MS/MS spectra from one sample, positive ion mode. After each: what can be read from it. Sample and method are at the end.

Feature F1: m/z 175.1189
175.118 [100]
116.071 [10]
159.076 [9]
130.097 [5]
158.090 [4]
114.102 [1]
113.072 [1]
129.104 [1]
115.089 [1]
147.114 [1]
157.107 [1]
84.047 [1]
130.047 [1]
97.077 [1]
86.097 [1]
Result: Likely Arginine, NC(N)=NCCCC(N)C(=O)O (C6H14N4O2, [M+H]+). Class: Carboxylic acids and derivatives. It comes off at 0.3 min.
Assigned peaks: m/z 175.118 precursor | m/z 130.097 C5H12N3O+ loss of CH3NO | m/z 116.071 C5H10NO2+ (*CCCC(N)C(=O)O) | m/z 114.102 C5H12N3+ loss of CH3NO2 | m/z 113.072 C5H9N2O+ loss of CH6N2O | m/z 86.097 C5H12N+ loss of CH3N3O2
Structure candidates for C6H14N4O2 [M+H]+, most likely first: Arginine, NC(N)=NCCCC(N)C(=O)O 0.74 | not listed 0.26

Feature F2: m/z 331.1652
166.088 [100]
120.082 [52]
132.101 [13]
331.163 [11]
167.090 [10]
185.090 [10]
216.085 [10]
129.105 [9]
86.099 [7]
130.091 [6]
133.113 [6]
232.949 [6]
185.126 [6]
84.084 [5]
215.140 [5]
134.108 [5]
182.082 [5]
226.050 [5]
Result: Composition C18H23N2O4+; not identified further. It comes off at 0.5 min.

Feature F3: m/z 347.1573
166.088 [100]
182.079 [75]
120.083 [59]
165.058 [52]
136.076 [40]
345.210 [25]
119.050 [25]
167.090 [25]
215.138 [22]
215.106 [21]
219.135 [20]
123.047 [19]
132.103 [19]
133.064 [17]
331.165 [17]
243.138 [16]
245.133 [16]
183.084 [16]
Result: By mass alone: 136.076 C8H10NO+. Often a marker: 136.076 (tyrosine immonium); isomers are possible. No formula scored well. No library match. It comes off at 0.5 min.

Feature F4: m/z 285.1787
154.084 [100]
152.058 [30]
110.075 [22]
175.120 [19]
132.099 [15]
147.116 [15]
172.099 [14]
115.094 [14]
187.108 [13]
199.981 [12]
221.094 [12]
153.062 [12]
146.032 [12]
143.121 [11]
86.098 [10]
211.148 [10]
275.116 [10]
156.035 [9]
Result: Best ion formula, uncertain: C12H26N2NaO4+. This scan alone may not settle the call. It comes off at 0.5 min.

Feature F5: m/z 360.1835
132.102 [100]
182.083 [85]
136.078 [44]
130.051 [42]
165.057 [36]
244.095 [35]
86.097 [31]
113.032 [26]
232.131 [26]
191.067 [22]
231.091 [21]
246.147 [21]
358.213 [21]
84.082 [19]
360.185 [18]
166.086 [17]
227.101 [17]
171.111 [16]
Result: By mass alone: 132.102 C6H14NO2+, 86.097 C5H12N+. Often a marker: 86.097 (leucine or isoleucine immonium); isomers are possible. No formula scored well. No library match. It comes off at 0.5 min.

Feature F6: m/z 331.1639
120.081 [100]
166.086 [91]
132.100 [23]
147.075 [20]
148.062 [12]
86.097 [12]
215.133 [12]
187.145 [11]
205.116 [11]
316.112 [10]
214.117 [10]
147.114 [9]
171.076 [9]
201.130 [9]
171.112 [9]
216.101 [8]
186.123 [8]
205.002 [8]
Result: Best ion formula, uncertain: C18H23N2O4+. This scan alone may not settle the call. It comes off at 0.5 min.
Assigned peaks: m/z 216.101 C13H14NO2+ | m/z 171.112 C8H15N2O2+ | m/z 171.076 C7H11N2O3+ | m/z 166.086 C9H12NO2+ | m/z 120.081 C8H10N+ | m/z 86.097 C5H12N+

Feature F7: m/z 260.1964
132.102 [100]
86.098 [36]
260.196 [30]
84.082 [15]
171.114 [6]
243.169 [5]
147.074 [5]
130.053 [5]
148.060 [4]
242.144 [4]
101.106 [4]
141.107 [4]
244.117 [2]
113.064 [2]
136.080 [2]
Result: [M+H]+ of C12H25N3O3; a weak lead is H-Lys-Leu-OH, CC(C)CC(NC(=O)C(N)CCCCN)C(=O)O or something close to it. This scan alone may not settle the call. It comes off at 0.5 min.
Assigned peaks: m/z 260.196 precursor | m/z 171.114 C8H15N2O2+ loss of C4H11NO | m/z 132.102 C6H14NO2+
Structure candidates for C12H25N3O3 [M+H]+, most likely first: H-Lys-Leu-OH, CC(C)CC(NC(=O)C(N)CCCCN)C(=O)O 0.54 | Lysyl-Isoleucine, CCC(C)C(NC(=O)C(N)CCCCN)C(=O)O 0.04 | not listed 0.42

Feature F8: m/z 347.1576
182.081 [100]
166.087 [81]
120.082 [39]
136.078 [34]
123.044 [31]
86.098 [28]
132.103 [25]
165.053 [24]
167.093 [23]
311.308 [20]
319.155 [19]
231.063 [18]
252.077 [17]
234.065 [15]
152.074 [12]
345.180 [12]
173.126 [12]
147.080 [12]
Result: By mass alone: 132.103 C6H14NO2+, 123.044 C7H7O2+. No formula scored well. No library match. It comes off at 0.5 min.

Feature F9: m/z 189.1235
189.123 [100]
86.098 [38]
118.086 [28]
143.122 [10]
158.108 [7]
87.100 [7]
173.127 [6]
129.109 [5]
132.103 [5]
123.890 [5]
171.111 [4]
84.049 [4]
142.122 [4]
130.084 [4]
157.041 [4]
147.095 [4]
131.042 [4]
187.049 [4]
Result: C8H17N2O3+; most likely C8H16N2O3 as [M+H]+. No structure assigned. It comes off at 0.4 min.

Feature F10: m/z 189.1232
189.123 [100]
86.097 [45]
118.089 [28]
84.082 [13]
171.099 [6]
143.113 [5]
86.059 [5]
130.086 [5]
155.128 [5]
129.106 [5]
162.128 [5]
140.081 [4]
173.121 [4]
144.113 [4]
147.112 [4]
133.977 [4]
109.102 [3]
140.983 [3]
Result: C8H17N2O3+; most likely C8H16N2O3 as [M+H]+. No structure assigned. It comes off at 0.4 min.
Assigned peaks: m/z 189.123 precursor | m/z 130.086 C6H12NO2+ loss of C2H5NO | m/z 86.097 C5H12N+ | m/z 86.059 C4H8NO+ | m/z 84.082 C5H10N+

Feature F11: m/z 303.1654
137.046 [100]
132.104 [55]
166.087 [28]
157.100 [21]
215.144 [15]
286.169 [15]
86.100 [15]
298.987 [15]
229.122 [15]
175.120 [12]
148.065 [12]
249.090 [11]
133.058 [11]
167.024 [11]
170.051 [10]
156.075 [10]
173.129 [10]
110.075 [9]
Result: No formula scored well. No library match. It comes off at 0.5 min.

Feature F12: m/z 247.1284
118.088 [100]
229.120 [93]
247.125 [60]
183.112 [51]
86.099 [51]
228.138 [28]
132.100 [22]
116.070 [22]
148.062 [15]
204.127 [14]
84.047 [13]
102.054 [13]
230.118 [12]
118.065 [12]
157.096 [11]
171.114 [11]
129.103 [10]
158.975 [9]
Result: Mass differences fit CH2O2 + H2O to 183.112. By mass alone: 148.062 C6H6N5+, 129.103 C6H13N2O+, 118.065 C8H8N+, 116.070 C5H10NO2+. No formula scored well. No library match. It comes off at 0.4 min.

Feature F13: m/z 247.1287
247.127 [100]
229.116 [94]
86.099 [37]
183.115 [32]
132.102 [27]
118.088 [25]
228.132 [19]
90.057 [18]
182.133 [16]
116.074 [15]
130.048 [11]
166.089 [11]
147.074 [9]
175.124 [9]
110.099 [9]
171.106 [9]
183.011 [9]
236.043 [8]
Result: Mass differences fit C5H7NO3 to 118.088. By mass alone: 132.102 C6H14NO2+. No formula scored well. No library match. It comes off at 0.5 min.

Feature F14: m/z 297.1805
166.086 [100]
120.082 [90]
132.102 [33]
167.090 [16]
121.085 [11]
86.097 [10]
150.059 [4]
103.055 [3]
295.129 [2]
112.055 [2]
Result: By mass alone: 132.102 C6H14NO2+, 86.097 C5H12N+. No formula scored well. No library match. It comes off at 0.4 min.

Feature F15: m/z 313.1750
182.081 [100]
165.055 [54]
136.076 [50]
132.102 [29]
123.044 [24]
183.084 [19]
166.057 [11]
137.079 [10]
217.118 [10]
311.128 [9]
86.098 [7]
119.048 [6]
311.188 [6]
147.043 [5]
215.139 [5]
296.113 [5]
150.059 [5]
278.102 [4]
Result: By mass alone: 136.076 C8H10NO+. Often a marker: 136.076 (tyrosine immonium); isomers are possible. Ranked ion formulas (unconfirmed): C15H25N2O5+ (score 0.38, explains 50%). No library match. It comes off at 0.4 min.

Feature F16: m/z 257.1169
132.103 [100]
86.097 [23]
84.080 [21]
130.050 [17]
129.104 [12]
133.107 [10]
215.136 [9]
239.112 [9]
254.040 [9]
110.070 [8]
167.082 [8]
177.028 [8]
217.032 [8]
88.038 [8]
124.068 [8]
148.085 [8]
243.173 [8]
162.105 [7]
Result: By mass alone: 132.103 C6H14NO2+, 86.097 C5H12N+. Often a marker: 86.097 (leucine or isoleucine immonium); isomers are possible. No formula scored well. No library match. It comes off at 0.5 min.

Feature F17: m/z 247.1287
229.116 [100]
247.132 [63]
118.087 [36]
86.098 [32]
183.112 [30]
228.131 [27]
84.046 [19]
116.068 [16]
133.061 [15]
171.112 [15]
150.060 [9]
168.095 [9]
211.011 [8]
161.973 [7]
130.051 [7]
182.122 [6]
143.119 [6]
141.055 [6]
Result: Mass differences fit CH2O2 + H2O to 183.112, C5H7NO3 to 118.087. By mass alone: 141.055 C7H9O3+. No formula scored well. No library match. It comes off at 0.4 min.

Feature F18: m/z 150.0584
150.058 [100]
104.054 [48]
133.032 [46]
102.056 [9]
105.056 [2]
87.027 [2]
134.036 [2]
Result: Likely Methionine, CSCCC(N)C(=O)O (C5H11NO2S, [M+H]+). Class: Carboxylic acids and derivatives. This scan alone may not settle the call. It comes off at 0.4 min.
Assigned peaks: m/z 150.058 precursor | m/z 133.032 C5H9O2S+ loss of NH3 | m/z 104.054 C4H10NS+ loss of CH2O2
Structure candidates for C5H11NO2S [M+H]+, most likely first: Methionine, CSCCC(N)C(=O)O 0.81 | not listed 0.19

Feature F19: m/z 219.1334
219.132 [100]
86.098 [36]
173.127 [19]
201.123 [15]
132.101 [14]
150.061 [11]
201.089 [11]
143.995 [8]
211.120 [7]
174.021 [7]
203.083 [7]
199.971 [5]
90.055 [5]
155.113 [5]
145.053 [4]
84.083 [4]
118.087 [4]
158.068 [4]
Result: Mass differences fit H2O to 201.123. By mass alone: 90.055 C3H8NO2+. No formula scored well. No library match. It comes off at 0.5 min.

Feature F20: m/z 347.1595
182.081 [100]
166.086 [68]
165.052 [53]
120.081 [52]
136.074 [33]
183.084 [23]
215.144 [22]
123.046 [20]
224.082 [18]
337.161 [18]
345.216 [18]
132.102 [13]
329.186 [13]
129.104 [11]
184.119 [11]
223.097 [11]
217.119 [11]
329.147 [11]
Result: C18H23N2O5+; most likely C18H22N2O5 as [M+H]+. No structure assigned. Class: Carboxylic acids and derivatives. It comes off at 0.5 min.
Assigned peaks: m/z 223.097 C12H15O4+ | m/z 217.119 C9H17N2O4+ | m/z 215.144 C15H19O+ | m/z 182.081 C9H12NO3+ | m/z 166.086 C9H12NO2+ | m/z 132.102 C6H14NO2+ | m/z 120.081 C8H10N+
Structure candidates for C18H19NO5 [M+NH4]+, most likely first: O=C(CCc1ccc(O)cc1)NC(Cc1ccc(O)cc1)C(=O)O (in silico) 0.11 | not listed 0.89

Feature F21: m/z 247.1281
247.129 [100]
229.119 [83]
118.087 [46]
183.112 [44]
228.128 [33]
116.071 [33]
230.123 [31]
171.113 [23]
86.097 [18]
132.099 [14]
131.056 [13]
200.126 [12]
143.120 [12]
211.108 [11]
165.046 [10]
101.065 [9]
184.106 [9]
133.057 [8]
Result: C10H19N2O5+; most likely C10H18N2O5 as [M+H]+. No structure assigned. Class: Carboxylic acids and derivatives. It comes off at 0.4 min.
Assigned peaks: m/z 247.129 precursor | m/z 229.119 C10H17N2O4+ loss of H2O | m/z 211.108 C10H15N2O3+ loss of 2 H2O | m/z 171.113 C8H15N2O2+ loss of C2H4O3 | m/z 118.087 C5H12NO2+ | m/z 116.071 C5H10NO2+ | m/z 86.097 C5H12N+
Structure candidates for C10H18N2O5 [M+H]+, most likely first: gamma-glutamylvaline, CC(C)C(NC(=O)CCC(N)C(=O)O)C(=O)O 0.14 | not listed 0.86

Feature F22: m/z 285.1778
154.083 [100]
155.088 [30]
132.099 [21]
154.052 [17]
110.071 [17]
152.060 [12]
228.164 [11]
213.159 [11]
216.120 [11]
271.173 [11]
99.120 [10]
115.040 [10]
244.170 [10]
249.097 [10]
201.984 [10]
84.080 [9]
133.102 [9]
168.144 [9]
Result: Best ion formula, uncertain: C12H26N2NaO4+. This scan alone may not settle the call. It comes off at 0.5 min.
Assigned peaks: m/z 213.159 C11H21N2O2+ loss of CH5NaO2 | m/z 154.083 C6H13NNaO2+

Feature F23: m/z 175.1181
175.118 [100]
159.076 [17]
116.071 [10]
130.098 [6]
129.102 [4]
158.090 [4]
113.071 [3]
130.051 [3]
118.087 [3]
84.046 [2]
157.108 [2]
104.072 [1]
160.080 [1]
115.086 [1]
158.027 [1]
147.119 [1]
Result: Composition C6H15N4O2+; not identified further. It comes off at 0.3 min.

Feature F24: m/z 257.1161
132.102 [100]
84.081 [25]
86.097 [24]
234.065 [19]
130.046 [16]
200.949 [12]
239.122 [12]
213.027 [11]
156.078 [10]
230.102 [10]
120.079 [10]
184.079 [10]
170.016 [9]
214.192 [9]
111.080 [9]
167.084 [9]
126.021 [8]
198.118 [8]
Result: By mass alone: 86.097 C5H12N+, 84.081 C5H10N+. Often a marker: 86.097 (leucine or isoleucine immonium), 84.081 (lysine or pipecolate immonium); isomers are possible. No formula scored well. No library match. It comes off at 0.5 min.

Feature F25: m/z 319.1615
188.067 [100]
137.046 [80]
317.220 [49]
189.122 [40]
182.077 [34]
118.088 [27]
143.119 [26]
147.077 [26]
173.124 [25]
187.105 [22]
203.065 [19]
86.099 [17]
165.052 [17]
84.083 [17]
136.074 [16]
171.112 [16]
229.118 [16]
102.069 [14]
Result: Best ion formula, uncertain: C15H24N2NaO4+. This ion alone may not settle the call. It comes off at 0.5 min.

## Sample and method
Source: Mus musculus
MS platform: maXis
Study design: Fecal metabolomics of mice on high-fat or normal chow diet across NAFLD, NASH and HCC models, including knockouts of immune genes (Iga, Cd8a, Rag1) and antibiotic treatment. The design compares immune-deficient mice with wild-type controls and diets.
Sample: treatment: high-fat diet; time: 11 months; material: feces; strain: C57Bl/6; antibiotics: none; method: reverse phase C18, ESI positive, maXis Impact HD; extract: ethanol-water (9:1); health: SI, NASH, obese
Title: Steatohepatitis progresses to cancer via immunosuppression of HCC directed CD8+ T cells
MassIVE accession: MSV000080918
